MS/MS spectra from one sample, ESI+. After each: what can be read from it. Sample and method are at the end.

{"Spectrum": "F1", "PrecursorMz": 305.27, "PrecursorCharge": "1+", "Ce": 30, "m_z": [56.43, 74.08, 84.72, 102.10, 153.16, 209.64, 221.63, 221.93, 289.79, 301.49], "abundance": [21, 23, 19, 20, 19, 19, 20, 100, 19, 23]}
Best ion formula, uncertain: C17H37O4+. This ion alone may not settle the call. It comes off at 18.7 min.

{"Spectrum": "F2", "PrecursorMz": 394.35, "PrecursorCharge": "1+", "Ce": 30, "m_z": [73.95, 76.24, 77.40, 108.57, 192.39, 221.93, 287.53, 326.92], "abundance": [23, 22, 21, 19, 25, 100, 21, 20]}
Composition C21H48NO5+; not identified further. This scan alone may not settle the call. It comes off at 18.3 min.

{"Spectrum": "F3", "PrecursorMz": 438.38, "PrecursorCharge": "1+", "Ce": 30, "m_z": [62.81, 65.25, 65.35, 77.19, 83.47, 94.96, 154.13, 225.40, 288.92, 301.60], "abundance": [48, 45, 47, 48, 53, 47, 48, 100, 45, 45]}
Composition C23H52NO6+; not identified further. This scan alone may not settle the call. It comes off at 19.2 min.

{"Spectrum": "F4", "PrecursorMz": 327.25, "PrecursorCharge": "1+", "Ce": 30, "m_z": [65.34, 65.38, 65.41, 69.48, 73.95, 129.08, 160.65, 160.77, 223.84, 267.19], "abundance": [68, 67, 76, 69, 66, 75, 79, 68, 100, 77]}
Composition C17H36NaO4+; not identified further. This ion alone may not settle the call. It comes off at 18.5 min.

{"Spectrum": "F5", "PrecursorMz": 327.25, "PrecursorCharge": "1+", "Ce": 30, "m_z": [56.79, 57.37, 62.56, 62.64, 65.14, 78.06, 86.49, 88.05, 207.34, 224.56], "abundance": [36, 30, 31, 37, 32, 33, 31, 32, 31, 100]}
Composition C17H36NaO4+; not identified further. This ion alone may not settle the call. It comes off at 18.4 min.

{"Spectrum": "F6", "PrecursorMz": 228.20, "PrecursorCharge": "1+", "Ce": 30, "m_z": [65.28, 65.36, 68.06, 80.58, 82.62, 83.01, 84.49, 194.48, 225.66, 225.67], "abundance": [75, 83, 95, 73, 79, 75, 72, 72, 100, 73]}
Composition C13H26NO2+; not identified further. This scan alone may not settle the call. It comes off at 18.5 min.

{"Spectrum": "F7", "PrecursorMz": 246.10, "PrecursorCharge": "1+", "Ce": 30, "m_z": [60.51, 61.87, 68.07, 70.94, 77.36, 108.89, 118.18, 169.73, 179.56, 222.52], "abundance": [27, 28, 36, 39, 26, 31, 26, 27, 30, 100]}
Reads as calcium adduct ion (CaC9H20NO4+). This scan alone may not settle the call. It comes off at 17.8 min.

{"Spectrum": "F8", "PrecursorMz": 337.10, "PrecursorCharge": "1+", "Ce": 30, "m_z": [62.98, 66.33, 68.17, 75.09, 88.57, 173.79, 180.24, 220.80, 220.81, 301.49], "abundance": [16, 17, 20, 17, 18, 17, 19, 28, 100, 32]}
Composition C18H18NaO5+; not identified further. This ion alone may not settle the call. It comes off at 17.9 min.

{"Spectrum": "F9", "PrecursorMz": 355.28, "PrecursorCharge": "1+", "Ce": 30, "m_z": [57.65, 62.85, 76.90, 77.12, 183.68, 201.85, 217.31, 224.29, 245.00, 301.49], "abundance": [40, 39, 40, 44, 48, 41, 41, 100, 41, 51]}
Composition C19H40NaO4+; not identified further. This ion alone may not settle the call. It comes off at 18.4 min.

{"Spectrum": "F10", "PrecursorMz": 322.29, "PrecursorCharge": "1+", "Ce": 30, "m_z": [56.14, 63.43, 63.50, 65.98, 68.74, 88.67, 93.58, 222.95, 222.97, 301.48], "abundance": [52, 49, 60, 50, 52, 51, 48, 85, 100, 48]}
Composition C17H40NO4+; not identified further. This scan alone may not settle the call. It comes off at 18.6 min.

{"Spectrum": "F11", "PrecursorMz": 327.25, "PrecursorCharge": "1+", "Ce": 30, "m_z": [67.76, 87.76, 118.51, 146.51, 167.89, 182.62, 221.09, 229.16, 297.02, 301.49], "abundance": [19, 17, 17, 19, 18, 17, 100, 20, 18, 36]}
Composition C17H36NaO4+; not identified further. This ion alone may not settle the call. It comes off at 19.1 min.

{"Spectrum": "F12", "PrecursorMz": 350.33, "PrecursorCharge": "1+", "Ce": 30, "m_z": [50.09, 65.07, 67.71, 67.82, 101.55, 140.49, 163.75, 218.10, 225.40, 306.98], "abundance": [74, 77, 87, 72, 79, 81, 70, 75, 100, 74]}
Composition C19H44NO4+; not identified further. This scan alone may not settle the call. It comes off at 19.3 min.

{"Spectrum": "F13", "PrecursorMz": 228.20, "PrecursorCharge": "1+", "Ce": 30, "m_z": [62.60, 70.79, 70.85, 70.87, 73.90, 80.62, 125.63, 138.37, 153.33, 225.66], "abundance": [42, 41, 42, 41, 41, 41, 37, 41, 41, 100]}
Composition C13H26NO2+; not identified further. This scan alone may not settle the call. It comes off at 17.9 min.

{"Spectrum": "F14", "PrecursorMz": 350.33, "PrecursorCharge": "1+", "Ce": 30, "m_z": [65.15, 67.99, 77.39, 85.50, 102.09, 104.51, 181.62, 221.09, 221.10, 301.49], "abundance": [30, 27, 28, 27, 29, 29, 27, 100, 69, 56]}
Composition C19H44NO4+; not identified further. This scan alone may not settle the call. It comes off at 18.6 min.

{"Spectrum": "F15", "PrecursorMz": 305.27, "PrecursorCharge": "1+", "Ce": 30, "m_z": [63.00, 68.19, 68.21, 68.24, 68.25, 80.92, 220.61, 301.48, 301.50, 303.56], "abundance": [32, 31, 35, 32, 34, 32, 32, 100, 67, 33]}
Composition C17H37O4+; not identified further. This scan alone may not settle the call. It comes off at 18.4 min.

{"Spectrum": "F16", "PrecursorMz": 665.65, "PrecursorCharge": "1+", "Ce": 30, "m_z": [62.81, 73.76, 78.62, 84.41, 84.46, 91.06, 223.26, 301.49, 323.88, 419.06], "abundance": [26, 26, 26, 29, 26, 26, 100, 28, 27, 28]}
Best ion formula, uncertain: C42H85N2O3+. This scan alone may not settle the call. It comes off at 17.8 min.

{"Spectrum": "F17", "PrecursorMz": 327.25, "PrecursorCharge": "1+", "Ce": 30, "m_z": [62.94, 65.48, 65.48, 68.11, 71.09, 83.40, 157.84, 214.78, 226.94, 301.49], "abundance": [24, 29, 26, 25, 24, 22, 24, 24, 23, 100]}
Composition C17H36NaO4+; not identified further. This ion alone may not settle the call. It comes off at 17.9 min.

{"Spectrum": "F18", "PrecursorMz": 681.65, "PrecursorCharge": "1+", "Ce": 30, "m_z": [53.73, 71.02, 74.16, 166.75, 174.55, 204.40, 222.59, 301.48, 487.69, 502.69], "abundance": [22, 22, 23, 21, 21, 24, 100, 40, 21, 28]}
Composition C42H85N2O4+; not identified further. This scan alone may not settle the call. It comes off at 18.4 min.

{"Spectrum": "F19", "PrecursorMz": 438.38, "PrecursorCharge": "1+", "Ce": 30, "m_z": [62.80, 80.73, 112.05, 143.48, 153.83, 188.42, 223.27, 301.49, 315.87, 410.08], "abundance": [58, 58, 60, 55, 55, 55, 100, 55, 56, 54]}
Composition C23H52NO6+; not identified further. This scan alone may not settle the call. It comes off at 18.4 min.

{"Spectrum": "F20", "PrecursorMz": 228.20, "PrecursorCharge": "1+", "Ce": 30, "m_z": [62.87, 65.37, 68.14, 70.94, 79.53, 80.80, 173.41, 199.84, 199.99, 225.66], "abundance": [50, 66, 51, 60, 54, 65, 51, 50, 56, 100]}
Composition C13H26NO2+; not identified further. This scan alone may not settle the call. It comes off at 19.2 min.

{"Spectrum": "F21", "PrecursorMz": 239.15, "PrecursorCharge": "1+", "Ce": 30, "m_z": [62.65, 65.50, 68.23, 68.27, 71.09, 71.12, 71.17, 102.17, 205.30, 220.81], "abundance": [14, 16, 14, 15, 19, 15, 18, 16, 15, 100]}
Composition C10H23O6+; not identified further. This scan alone may not settle the call. The spectrum may be mixed. It comes off at 18.6 min.

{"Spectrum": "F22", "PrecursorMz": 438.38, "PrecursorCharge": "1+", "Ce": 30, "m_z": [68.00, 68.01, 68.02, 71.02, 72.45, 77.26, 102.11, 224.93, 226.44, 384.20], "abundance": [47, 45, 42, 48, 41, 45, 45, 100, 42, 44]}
Composition C23H52NO6+; not identified further. This scan alone may not settle the call. It comes off at 18.9 min.

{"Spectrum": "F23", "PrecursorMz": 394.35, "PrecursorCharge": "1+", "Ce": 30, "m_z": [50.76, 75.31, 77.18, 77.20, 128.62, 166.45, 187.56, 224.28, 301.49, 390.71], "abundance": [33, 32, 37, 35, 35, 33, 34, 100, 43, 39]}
Composition C21H48NO5+; not identified further. This scan alone may not settle the call. It comes off at 19.0 min.

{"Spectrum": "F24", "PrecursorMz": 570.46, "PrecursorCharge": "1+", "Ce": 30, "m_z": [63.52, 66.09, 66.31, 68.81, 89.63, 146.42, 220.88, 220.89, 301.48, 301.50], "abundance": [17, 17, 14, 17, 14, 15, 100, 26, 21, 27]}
Composition C29H64NO9+; not identified further. This scan alone may not settle the call. It comes off at 18.7 min.

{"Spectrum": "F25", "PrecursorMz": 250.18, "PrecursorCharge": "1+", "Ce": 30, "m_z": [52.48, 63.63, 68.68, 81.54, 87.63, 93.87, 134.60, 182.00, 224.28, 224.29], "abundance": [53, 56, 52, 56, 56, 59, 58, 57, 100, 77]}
Composition C13H25NNaO2+; not identified further. This ion alone may not settle the call. It comes off at 18.7 min.

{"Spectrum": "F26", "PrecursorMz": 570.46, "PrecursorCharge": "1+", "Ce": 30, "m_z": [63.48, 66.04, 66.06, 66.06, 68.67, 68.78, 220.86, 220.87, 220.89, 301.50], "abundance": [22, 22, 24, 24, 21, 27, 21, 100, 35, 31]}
Composition C29H64NO9+; not identified further. This scan alone may not settle the call. It comes off at 18.0 min.

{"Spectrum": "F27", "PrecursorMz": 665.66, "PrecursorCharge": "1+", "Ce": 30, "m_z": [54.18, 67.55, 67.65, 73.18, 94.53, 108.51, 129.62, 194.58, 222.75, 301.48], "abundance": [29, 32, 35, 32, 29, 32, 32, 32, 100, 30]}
Best ion formula, uncertain: C42H85N2O3+. This scan alone may not settle the call. It comes off at 18.7 min.

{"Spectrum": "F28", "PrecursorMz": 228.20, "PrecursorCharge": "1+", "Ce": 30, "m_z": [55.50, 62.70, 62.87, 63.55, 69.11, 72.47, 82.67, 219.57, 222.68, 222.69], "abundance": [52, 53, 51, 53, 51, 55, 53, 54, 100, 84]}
Composition C13H26NO2+; not identified further. This scan alone may not settle the call. It comes off at 19.0 min.

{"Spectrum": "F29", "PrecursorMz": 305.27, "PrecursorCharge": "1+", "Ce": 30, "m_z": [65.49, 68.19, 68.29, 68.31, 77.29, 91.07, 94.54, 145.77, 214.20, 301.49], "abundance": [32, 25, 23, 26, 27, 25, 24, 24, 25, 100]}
Best ion formula, uncertain: C17H37O4+. This ion alone may not settle the call. It comes off at 17.9 min.

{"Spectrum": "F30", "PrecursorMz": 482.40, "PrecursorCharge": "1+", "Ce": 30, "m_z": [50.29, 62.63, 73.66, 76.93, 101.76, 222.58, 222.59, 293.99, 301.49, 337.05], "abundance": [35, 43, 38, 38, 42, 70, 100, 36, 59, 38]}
Composition C25H56NO7+; not identified further. This scan alone may not settle the call. It comes off at 18.6 min.

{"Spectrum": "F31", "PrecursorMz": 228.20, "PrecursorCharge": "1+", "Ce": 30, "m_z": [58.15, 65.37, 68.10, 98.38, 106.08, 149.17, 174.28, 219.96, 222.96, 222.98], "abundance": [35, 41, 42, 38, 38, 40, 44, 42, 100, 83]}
Composition C13H26NO2+; not identified further. This scan alone may not settle the call. It comes off at 18.6 min.

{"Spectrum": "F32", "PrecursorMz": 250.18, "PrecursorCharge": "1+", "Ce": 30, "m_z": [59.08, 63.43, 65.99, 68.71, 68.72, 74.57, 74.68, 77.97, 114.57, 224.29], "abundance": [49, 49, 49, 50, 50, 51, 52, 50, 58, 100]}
Composition C13H25NNaO2+; not identified further. This ion alone may not settle the call. It comes off at 18.0 min.

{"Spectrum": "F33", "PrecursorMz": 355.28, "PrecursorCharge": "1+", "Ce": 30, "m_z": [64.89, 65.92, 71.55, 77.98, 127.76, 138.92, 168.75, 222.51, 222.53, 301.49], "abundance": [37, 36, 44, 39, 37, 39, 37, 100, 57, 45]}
Composition C19H40NaO4+; not identified further. This ion alone may not settle the call. It comes off at 19.2 min.

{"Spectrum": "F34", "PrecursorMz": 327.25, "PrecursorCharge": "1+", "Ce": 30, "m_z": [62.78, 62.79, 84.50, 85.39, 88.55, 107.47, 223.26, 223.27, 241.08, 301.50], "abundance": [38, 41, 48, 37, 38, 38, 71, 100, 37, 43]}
Composition C17H36NaO4+; not identified further. This ion alone may not settle the call. It comes off at 19.2 min.

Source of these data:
Mass spectrometer: Thermo Q Exactive HF-X Orbitrap
Preparation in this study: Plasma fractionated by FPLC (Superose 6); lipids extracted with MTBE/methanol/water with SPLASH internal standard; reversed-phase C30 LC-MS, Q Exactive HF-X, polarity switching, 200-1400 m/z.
Sample: run type: pooled QC; method: reversed phase C30, polarity switching; sample source: Plasma VLDL Fraction; material: Blood (plasma); chromatography: Reversed phase; Thermo Accucore C30 (150 x 2.1 mm, 2.6 µm)
Data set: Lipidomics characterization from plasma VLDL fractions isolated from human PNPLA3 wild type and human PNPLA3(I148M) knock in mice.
